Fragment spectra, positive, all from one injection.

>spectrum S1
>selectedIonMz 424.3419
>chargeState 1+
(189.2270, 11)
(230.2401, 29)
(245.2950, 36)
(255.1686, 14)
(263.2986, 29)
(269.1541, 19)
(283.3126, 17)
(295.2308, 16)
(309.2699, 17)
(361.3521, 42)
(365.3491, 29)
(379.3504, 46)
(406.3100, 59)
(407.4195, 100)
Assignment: Tentative composition C25H46NO4+. Observed at 15.6 min.

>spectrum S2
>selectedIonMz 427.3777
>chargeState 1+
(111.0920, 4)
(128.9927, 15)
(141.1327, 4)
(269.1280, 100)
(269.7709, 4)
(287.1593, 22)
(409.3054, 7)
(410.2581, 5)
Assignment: Composition C26H51O4+; not identified further. This scan alone may not settle the call. Much of the strong signal is not assigned to this ion. Observed at 16.3 min.

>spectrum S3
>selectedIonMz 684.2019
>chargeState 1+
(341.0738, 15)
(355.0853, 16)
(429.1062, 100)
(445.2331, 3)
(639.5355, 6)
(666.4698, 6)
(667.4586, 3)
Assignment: Likely siloxane background ion. This scan alone may not settle the call. (p = 0.93). Observed at 17.1 min.

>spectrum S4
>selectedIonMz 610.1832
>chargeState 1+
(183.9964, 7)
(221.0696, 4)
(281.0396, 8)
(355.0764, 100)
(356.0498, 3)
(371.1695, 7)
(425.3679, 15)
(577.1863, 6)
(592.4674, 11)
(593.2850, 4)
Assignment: Likely siloxane background ion. This scan alone may not settle the call. (p = 0.93). Observed at 17.2 min.

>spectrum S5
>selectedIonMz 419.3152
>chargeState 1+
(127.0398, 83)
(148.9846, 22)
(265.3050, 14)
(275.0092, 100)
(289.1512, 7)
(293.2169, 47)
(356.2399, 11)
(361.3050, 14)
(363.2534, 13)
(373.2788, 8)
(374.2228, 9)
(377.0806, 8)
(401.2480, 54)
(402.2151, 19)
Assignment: Tentative composition C26H43O4+. Much of the strong signal is not assigned to this ion. Observed at 17.3 min.

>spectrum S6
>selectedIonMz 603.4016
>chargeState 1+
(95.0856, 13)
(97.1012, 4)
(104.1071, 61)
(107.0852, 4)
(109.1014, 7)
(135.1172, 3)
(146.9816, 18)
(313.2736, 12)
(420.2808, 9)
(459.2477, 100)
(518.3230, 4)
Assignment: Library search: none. No confident formula. Small ions: 109.1014 C8H13+, 104.1071 C5H14NO+, 95.0856 C7H11+. Often a marker: 104.1071 (choline); isomers are possible. Observed at 17.5 min.

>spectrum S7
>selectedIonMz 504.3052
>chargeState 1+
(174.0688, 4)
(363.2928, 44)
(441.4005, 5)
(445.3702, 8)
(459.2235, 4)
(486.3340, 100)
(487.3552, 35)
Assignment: Composition C25H47NO7P+; not identified further. This scan alone may not settle the call. Much of the strong signal is not assigned to this ion. Observed at 17.6 min.

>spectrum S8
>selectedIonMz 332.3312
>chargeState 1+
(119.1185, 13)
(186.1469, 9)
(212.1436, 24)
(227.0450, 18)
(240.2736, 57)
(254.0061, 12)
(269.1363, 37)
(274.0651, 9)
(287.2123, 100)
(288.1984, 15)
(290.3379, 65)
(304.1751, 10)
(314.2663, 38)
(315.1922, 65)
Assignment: Tentative composition C23H42N+. Much of the strong signal is not assigned to this ion. Observed at 18.1 min.

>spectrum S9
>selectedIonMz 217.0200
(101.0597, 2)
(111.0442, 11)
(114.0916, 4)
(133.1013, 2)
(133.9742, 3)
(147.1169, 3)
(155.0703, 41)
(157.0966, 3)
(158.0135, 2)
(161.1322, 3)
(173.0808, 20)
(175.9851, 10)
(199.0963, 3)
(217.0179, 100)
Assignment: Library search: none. No confident formula. Observed at 18.4 min.

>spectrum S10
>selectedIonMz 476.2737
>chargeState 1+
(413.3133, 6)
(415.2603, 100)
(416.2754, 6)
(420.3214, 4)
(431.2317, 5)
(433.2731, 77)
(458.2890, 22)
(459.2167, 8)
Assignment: Tentatively the lipid LPE 16:0 (C21H44NO7P, [M+Na]+). This scan alone may not settle the call. (p = 0.57). Observed at 18.4 min.
Fragment ions: 415.2603 C20H41NaO5P+ loss of CH3NO2

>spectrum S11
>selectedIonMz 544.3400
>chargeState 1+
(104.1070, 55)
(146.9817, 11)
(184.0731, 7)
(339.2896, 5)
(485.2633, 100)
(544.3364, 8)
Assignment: C26H52NNaO7P+; most likely C26H52NO7P as [M+Na]+. No structure assigned. Likely class: Glycerophospholipids. (p = 0.91). Observed at 18.6 min.
Fragment ions: 544.3364 C26H52NNaO7P+ (precursor); 485.2633 C23H43NaO7P+ loss of C3H9N; 339.2896 C21H39O3+; 146.9817 C2H5NaO4P+; 104.1070 C5H14NO+

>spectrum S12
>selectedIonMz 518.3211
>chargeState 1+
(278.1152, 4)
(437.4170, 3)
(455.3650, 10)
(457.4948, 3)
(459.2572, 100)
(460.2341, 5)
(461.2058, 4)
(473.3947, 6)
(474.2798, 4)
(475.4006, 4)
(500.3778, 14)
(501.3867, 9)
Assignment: Composition C24H50NNaO7P+; not identified further. This scan alone may not settle the call. Much of the strong signal is not assigned to this ion. Observed at 18.8 min.

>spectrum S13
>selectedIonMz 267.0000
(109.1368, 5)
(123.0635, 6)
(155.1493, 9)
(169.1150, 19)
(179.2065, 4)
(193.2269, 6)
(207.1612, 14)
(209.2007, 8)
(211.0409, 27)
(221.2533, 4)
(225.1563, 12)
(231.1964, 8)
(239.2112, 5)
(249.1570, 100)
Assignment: Likely inorganic or metal-containing ion. This scan alone may not settle the call. (p = 0.78). Observed at 19.4 min.

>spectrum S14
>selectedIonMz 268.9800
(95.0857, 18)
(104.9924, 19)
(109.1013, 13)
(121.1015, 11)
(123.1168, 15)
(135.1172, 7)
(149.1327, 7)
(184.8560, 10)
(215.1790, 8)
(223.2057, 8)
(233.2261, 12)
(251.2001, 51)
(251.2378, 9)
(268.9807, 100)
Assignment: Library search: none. No confident formula. Observed at 20.9 min.

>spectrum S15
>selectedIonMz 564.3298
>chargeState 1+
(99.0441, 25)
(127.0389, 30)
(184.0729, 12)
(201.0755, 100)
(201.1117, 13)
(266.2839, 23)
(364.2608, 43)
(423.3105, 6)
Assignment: Tentative composition C27H51NO9P+. (p = 0.68). Observed at 21.1 min.
Fragment ions: 423.3105 C25H43O5+; 364.2608 C18H39NO4P+; 266.2839 C18H36N+; 201.1117 C10H17O4+; 201.0755 C9H13O5+; 184.0729 C5H15NO4P+; 127.0389 C6H7O3+; 99.0441 C5H7O2+

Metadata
Organism or sample type: Mus musculus
Mass spectrometer: LTQ Orbitrap Velos
Study design: Mouse lungs were collected after infection with wild-type H7N9 influenza virus, mutant H7N9 viruses or mock inoculum. Lipidomics was measured at 1, 2, 4 and 7 days post infection to follow the host lipid response over time.
Method: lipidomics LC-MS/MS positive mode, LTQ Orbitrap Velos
Time: 4 days
Material: lung
Project: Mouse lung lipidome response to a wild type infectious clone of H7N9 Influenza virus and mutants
Keywords: omics, lipidomics, H7N9
Repository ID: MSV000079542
